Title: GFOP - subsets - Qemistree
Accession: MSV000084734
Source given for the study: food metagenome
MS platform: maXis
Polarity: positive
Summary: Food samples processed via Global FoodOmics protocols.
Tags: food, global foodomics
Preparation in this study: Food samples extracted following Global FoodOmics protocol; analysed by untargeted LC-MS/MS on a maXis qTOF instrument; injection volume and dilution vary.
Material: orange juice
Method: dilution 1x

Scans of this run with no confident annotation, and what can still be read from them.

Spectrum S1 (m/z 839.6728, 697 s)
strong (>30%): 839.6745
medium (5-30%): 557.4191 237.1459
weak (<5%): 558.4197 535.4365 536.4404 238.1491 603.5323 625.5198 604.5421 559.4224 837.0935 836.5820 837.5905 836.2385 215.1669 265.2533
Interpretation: Tentative composition C48H91N2O9+. This ion alone may not settle the call.

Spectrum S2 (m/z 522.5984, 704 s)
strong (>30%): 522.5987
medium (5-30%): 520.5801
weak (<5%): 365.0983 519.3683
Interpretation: Ion formula C36H76N+; adduct and structure open.

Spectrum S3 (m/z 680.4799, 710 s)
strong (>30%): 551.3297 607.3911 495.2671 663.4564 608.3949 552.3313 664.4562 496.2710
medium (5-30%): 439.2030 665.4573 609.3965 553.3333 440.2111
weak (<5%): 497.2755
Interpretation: [M+NH4]+ of C42H63O4P, probably Tris(2,4-di-tert-butylphenyl)phosphate, CC(C)(C)c1ccc(OP(=O)(Oc2ccc(C(C)(C)C)cc2C(C)(C)C)Oc2ccc(C(C)(C)C)cc2C(C)(C)C)c(C(C)(C)C)c1. Likely class: Organic phosphoric acids and derivatives.
Peaks: m/z 663.4564 C42H64O4P+ loss of NH3; m/z 607.3911 C38H56O4P+ loss of C4H11N; m/z 551.3297 C34H48O4P+; m/z 495.2671 C30H40O4P+; m/z 439.2030 C26H32O4P+
Ranked candidates for C42H63O4P [M+NH4]+: Tris(2,4-di-tert-butylphenyl)phosphate, CC(C)(C)c1ccc(OP(=O)(Oc2ccc(C(C)(C)C)cc2C(C)(C)C)Oc2ccc(C(C)(C)C)cc2C(C)(C)C)c(C(C)(C)C)c1, p=0.80; not listed, p=0.20

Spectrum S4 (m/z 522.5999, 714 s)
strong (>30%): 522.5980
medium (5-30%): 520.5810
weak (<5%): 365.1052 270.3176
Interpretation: Ion formula C36H76N+; adduct and structure open. This scan alone may not settle the call.

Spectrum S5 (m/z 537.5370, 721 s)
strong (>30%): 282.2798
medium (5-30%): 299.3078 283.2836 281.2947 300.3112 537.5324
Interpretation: Tentative composition C34H69N2O2+. This scan alone may not settle the call.
Peaks: m/z 537.5324 precursor; m/z 282.2798 C18H36NO+; m/z 281.2947 C18H37N2+
Ranked candidates for C34H68N2O2 [M+H]+: N-[2-(hexadecanoylamino)ethyl]hexadecanamide, CCCCCCCCCCCCCCCC(=O)NCCNC(=O)CCCCCCCCCCCCCCC, p=0.35; not listed, p=0.65

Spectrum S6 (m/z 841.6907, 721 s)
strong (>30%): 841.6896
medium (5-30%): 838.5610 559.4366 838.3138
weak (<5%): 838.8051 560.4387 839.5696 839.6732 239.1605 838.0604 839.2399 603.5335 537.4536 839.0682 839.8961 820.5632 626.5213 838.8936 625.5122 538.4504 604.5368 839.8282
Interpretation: No annotation.

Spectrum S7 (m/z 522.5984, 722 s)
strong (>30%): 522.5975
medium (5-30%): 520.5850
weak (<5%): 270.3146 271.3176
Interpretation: Tentative composition C36H76N+.

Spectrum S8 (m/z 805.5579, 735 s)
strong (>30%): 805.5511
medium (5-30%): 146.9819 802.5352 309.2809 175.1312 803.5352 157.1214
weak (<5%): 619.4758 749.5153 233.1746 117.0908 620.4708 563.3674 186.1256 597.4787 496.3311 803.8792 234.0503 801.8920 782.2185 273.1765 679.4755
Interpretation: Tentative composition C44H80NNaO8P+. The selected precursor is its M+1 isotope peak.

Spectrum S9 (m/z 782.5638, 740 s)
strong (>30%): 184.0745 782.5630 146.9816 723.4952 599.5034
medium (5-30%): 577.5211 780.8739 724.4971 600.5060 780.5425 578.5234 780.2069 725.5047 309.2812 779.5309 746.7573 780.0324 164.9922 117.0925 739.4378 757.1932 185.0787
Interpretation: Ion formula C42H82NNaO8P+; adduct and structure open. Likely class: Glycerophospholipids. This scan alone may not settle the call.
Peaks: m/z 782.5630 precursor; m/z 723.4952 C39H73NaO8P+ loss of C3H9N; m/z 577.5211 C37H69O4+; m/z 164.9922 C2H7NaO5P+; m/z 146.9816 C2H5NaO4P+

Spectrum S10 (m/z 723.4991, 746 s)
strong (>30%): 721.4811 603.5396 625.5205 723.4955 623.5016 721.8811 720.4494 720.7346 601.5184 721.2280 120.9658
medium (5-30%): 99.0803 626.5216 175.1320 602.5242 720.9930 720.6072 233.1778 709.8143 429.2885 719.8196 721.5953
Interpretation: Losses from the precursor: H3PO4 to 625.5205. Small ions: 99.0803 C6H11O+.

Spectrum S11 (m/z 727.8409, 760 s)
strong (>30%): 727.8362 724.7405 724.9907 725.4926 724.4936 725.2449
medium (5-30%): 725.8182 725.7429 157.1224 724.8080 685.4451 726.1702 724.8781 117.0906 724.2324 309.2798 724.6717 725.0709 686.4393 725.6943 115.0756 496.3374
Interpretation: Small ions: 157.1224 C9H17O2+, 115.0756 C6H11O2+.

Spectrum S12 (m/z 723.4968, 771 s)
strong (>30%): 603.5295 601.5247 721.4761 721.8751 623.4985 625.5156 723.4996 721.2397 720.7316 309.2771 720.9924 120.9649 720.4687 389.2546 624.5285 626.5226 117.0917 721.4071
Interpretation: Tentative composition C39H73NaO8P+. This scan alone may not settle the call.

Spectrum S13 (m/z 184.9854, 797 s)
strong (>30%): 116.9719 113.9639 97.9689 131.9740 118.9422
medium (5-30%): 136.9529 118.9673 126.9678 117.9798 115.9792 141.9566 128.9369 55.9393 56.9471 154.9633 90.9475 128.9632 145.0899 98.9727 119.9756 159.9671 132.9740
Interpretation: Reads as inorganic or metal-containing ion.
